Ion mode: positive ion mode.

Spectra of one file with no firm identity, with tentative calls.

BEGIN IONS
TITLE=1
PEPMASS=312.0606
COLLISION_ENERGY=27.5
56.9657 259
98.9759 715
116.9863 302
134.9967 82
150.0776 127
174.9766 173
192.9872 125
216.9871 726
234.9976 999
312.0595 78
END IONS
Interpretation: Probably not a sample metabolite as such: calcium adduct ion, CaC9H17N2O6Na+.

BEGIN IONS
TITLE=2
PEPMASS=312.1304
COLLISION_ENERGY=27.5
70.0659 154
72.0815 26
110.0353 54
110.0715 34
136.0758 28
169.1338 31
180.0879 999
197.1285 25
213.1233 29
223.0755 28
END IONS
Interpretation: Precursor loses C5H8O4 to 180.0879. Main product ions: 110.0353 C4H4N3O+, 70.0659 C4H8N+. [M+H]+ of C12H17N5O5; probably N2,N2-Dimethylguanosine, CN(C)c1nc2c(ncn2C2OC(CO)C(O)C2O)c(=O)[nH]1 or a near isomer. Class: Purine nucleosides.
Structure candidates for C12H17N5O5 [M+H]+, most likely first: N2,N2-Dimethylguanosine, CN(C)c1nc2c(ncn2C2OC(CO)C(O)C2O)c(=O)[nH]1, p=0.37 | something else, p=0.63

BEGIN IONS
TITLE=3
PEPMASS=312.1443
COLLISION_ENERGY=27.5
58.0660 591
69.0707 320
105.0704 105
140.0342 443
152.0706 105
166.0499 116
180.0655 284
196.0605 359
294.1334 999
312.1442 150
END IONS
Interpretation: Precursor loses H2O to 294.1334. Assigned ions: 294.1334 C15H20NO5+, 140.0342 C6H6NO3+, 58.0660 C3H8N+. Ion C15H22NO6+, likely [M+H]+ of C15H21NO6; structure open.
Structure candidates for C15H21NO6 [M+H]+, most likely first: Domoic acid, CC(=CC=CC(C)C(=O)O)C1CNC(C(=O)O)C1CC(=O)O, p=0.21 | something else, p=0.79

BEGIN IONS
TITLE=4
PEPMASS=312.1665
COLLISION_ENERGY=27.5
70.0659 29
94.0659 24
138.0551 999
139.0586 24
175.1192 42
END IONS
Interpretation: Low-mass fragments fit 138.0551 C7H8NO2+. No formula scored well. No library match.

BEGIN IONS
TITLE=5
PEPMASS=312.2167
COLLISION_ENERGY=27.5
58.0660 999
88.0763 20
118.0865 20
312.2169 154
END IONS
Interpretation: Best ion formula, uncertain: C17H30NO4+.

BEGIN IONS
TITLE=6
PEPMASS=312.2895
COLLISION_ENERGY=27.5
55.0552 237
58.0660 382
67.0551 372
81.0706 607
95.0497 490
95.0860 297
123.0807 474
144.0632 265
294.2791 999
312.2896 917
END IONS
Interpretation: Precursor loses H2O to 294.2791. Assigned ions: 294.2791 C19H36NO+, 95.0497 C6H7O+, 81.0706 C6H9+. Ion C19H38NO2+, likely [M+H]+ of C19H37NO2; structure open.

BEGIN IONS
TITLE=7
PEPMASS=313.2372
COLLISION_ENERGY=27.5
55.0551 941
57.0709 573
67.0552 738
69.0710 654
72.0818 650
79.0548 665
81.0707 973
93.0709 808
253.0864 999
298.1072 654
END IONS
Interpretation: Peaks explained: 81.0707 C6H9+, 55.0551 C4H7+. Best ion formula, uncertain: C18H33O4+.

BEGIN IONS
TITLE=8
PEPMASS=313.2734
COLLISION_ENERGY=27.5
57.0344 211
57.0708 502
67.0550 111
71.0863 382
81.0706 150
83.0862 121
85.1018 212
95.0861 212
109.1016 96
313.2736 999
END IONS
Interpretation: Peaks explained: 85.1018 C6H13+, 71.0863 C5H11+, 57.0708 C4H9+. Probably MG 16:0, C19H38O4, as [M+H-H2O]+.

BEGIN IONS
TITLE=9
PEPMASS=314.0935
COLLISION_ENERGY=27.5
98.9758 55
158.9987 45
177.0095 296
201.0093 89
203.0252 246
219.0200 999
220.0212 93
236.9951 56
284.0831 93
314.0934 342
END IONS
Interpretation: Candidate ion formulas, none certain: C16H13FN3O3+ (score 0.73, explains 58%). Top candidate: [M+H]+ of C16H12FN3O3. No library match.

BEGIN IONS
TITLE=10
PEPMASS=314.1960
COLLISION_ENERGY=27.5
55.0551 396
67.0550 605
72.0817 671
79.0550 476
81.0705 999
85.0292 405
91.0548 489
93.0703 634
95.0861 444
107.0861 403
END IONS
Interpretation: Best ion formula, uncertain: C16H28NO5+.

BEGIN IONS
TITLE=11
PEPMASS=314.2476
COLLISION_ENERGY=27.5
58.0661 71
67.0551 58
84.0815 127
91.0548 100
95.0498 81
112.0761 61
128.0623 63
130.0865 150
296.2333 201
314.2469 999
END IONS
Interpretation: Low-mass fragments fit 112.0761 C6H10NO+, 95.0498 C6H7O+, 91.0548 C7H7+. No formula scored well. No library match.

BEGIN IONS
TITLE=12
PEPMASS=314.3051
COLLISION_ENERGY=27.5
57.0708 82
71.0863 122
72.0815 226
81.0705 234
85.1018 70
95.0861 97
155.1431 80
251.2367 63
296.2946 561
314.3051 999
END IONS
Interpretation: Precursor loses H2O to 296.2946. Peaks explained: 296.2946 C19H38NO+, 81.0705 C6H9+, 72.0815 C4H10N+, 71.0863 C5H11+. Ion C19H40NO2+, likely [M+H]+ of C19H39NO2; structure open.

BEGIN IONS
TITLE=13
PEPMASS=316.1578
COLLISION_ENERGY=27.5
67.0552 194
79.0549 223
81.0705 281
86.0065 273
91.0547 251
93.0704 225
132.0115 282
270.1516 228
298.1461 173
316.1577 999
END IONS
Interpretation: Precursor loses CH2O2 to 270.1516. Ion C15H26NO4S+, likely [M+H]+ of C15H25NO4S; structure open.
Structure candidates for C15H25NO4S [M+H]+, most likely first: O=C(O)CCCCCCC=CCCC1NC(C(=O)O)CS1 (in silico), p=0.13 | something else, p=0.87

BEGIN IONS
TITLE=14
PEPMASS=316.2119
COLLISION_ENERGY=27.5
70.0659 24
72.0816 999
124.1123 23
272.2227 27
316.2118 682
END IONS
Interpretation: Ion C16H30NO5+, likely [M+H]+ of C16H29NO5; structure open.

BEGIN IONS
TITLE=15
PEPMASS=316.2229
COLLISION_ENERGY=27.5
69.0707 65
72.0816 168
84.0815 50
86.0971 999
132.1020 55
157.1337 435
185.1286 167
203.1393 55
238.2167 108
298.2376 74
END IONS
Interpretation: Fragment formulas: 185.1286 C9H17N2O2+, 157.1337 C8H17N2O+, 132.1020 C6H14NO2+, 86.0971 C5H12N+, 72.0816 C4H10N+, 69.0707 C5H9+. Tentatively Ala-Leu-Ile, CCC(C)C(NC(=O)C(CC(C)C)NC(=O)C(C)N)C(=O)O or a related isomer (C15H29N3O4, [M+H]+).

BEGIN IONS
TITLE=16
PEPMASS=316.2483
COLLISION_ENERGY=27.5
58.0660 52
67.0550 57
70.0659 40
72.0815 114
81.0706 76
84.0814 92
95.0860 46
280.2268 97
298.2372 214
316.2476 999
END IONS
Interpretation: Precursor loses H2O to 298.2372, 2 H2O to 280.2268. Peaks explained: 280.2268 C17H30NO2+, 84.0814 C5H10N+, 81.0706 C6H9+, 72.0815 C4H10N+, 67.0550 C5H7+, 58.0660 C3H8N+. Composition C17H34NO4+; not identified further.

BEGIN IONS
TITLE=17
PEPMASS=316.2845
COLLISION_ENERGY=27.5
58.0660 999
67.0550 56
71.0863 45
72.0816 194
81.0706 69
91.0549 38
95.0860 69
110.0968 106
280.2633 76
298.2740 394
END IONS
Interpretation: Precursor loses H2O to 298.2740. Main product ions: 298.2740 C18H36NO2+, 280.2633 C18H34NO+, 110.0968 C7H12N+, 81.0706 C6H9+, 72.0816 C4H10N+, 58.0660 C3H8N+. Ion C18H38NO3+, likely [M+H]+ of C18H37NO3; structure open.

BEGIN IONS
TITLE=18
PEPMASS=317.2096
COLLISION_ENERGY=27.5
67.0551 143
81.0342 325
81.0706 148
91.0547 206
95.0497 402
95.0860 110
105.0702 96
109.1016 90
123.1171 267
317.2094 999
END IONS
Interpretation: Low-mass fragments fit 123.1171 C9H15+, 95.0497 C6H7O+, 81.0342 C5H5O+. No formula scored well. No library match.

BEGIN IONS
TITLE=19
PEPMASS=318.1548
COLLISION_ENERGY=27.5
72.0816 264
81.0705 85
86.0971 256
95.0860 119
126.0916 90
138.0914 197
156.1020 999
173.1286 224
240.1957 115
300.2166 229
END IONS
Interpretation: Precursor loses C6H10O5 to 156.1020, C6H12O6 to 138.0914. Candidate ion formulas, none certain: C14H24NO7+ (score 0.55, explains 54%). If C14H24NO7+: fragments: 156.1020 C8H14NO2+, 95.0860 C7H11+, 81.0705 C6H9+. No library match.

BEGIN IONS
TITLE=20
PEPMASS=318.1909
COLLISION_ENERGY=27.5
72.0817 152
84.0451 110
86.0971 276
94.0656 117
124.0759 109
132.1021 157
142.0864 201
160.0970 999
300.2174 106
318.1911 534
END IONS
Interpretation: Peaks explained: 160.0970 C7H14NO3+, 142.0864 C7H12NO2+, 132.1021 C6H14NO2+, 94.0656 C6H8N+, 86.0971 C5H12N+, 72.0817 C4H10N+. Best ion formula, uncertain: C15H28NO6+.

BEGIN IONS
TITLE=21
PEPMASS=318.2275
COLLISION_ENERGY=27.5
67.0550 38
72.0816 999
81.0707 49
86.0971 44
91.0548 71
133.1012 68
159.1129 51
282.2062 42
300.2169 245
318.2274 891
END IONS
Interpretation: Precursor loses H2O to 300.2169. Low-mass fragments fit 91.0548 C7H7+. No formula scored well. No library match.

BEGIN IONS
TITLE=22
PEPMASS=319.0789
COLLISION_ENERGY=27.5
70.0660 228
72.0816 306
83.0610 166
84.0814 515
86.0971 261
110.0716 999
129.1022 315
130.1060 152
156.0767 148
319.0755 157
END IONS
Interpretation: Low-mass fragments fit 129.1022 C6H13N2O+, 110.0716 C5H8N3+, 84.0814 C5H10N+. No formula scored well. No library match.

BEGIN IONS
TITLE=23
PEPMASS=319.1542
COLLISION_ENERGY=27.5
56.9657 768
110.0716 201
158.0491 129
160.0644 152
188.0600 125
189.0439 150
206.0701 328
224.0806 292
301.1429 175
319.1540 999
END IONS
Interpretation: Probably not a sample metabolite as such: calcium adduct ion, CaC12H27N2O5+.

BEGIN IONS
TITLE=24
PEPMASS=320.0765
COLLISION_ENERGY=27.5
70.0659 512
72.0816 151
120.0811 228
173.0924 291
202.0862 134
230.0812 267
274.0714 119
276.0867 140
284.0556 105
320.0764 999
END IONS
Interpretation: Precursor loses 2 H2O to 284.0556, CO2 to 276.0867, CH2O2 to 274.0714. Fragments: 276.0867 C14H14NO5+, 274.0714 C14H12NO5+, 230.0812 C13H12NO3+, 202.0862 C12H12NO2+, 120.0811 C8H10N+, 70.0659 C4H8N+. Best ion formula, uncertain: C15H14NO7+.

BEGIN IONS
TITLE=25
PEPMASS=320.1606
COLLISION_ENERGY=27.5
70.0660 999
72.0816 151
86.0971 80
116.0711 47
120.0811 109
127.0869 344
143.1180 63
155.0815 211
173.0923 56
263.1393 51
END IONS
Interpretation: Main product ions: 155.0815 C7H11N2O2+, 127.0869 C6H11N2O+, 70.0660 C4H8N+. Tentatively Gly-Phe-Pro, NCC(=O)NC(Cc1ccccc1)C(=O)N1CCCC1C(=O)O or a related isomer (C16H21N3O4, [M+H]+).
Structure candidates for C16H21N3O4 [M+H]+, most likely first: Gly-Phe-Pro, NCC(=O)NC(Cc1ccccc1)C(=O)N1CCCC1C(=O)O, p=0.34 | Gly-Pro-Phe, NCC(=O)N1CCCC1C(=O)NC(Cc1ccccc1)C(=O)O, p=0.15 | something else, p=0.51

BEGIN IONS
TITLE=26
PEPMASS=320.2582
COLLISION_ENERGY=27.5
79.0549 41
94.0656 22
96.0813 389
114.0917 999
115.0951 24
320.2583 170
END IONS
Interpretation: Assigned ions: 114.0917 C6H12NO+, 96.0813 C6H10N+, 79.0549 C6H7+. Ion C20H34NO2+, likely [M+H]+ of C20H33NO2; structure open.

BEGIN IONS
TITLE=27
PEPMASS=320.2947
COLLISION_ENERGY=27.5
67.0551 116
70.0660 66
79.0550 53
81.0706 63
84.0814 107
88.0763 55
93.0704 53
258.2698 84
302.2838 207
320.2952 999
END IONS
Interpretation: Precursor loses H2O to 302.2838. Main product ions: 84.0814 C5H10N+, 70.0660 C4H8N+, 67.0551 C5H7+. Composition C21H38NO+; not identified further.

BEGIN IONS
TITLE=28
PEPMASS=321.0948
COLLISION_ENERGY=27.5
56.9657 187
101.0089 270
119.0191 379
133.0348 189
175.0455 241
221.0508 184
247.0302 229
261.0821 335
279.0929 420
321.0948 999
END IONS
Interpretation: No formula scored well. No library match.

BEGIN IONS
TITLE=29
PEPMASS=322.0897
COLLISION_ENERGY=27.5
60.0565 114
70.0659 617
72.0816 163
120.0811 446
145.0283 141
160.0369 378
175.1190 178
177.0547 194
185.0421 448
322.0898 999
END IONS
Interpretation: Precursor loses C6H10O5 to 160.0369. Low-mass fragments fit 120.0811 C8H10N+. No formula scored well. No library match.

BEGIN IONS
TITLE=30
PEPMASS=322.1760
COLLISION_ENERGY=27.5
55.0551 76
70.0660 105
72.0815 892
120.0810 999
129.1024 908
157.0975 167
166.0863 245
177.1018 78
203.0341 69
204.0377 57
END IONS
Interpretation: Peaks explained: 166.0863 C9H12NO2+, 157.0975 C7H13N2O2+, 129.1024 C6H13N2O+, 120.0810 C8H10N+, 72.0815 C4H10N+, 70.0660 C4H8N+. Tentatively Val-Gly-Phe, CC(C)C(N)C(=O)NCC(=O)NC(Cc1ccccc1)C(=O)O or a related isomer (C16H23N3O4, [M+H]+).
Structure candidates for C16H23N3O4 [M+H]+, most likely first: Val-Gly-Phe, CC(C)C(N)C(=O)NCC(=O)NC(Cc1ccccc1)C(=O)O, p=0.66 | something else, p=0.34

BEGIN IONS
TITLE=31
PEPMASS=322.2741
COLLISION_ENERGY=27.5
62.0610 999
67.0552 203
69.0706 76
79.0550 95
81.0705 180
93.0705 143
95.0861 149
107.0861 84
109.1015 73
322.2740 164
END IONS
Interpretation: Peaks explained: 67.0552 C5H7+, 62.0610 C2H8NO+. Tentatively the lipid NAE 18:3 (C20H35NO2, [M+H]+).

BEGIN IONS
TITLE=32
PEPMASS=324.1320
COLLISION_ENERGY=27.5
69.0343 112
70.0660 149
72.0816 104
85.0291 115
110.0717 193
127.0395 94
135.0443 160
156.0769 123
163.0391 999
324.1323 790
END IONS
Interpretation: Assigned ions: 163.0391 C9H7O3+, 135.0443 C8H7O2+, 110.0717 C5H8N3+. Best ion formula, uncertain: C16H19N3NaO3+.

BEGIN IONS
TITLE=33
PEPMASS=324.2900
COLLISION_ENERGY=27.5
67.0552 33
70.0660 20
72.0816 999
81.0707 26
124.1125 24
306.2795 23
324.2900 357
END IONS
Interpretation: Tentatively the lipid FA 16:1;O amide of pyrrolidine (C20H37NO2, [M+H]+).

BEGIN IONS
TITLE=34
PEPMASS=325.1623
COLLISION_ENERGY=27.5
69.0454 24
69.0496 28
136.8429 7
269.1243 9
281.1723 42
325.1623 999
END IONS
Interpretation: Precursor loses CO2 to 281.1723. Low-mass fragments fit 69.0454 C3H5N2+. No formula scored well. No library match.
